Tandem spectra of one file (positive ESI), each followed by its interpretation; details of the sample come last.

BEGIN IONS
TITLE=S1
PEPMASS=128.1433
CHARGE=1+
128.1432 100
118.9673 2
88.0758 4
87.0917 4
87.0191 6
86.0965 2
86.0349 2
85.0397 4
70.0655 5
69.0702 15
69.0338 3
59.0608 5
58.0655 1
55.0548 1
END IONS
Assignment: C8H18N+; most likely C8H17N as [M+H]+. No structure assigned. It comes off at 11.8 min.

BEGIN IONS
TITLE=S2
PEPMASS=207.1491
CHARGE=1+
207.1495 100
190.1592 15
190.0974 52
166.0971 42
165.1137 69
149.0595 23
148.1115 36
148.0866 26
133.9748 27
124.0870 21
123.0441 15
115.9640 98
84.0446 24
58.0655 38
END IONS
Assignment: Tentative composition C12H19N2O+. A better scan would help confirm this. It comes off at 11.8 min.

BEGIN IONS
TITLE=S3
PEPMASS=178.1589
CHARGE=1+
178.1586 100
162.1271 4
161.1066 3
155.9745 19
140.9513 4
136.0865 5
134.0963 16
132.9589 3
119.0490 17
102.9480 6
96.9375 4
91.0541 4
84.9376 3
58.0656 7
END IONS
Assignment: Composition C12H20N+; not identified further. It comes off at 11.8 min.

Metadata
Source: Rattus
Mass spectrometer: Q Exactive
Preparation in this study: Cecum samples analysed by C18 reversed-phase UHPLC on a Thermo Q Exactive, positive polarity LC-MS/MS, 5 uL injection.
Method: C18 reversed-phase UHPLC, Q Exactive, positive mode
Material: cecum
Dataset: SEED - Rat Cecum
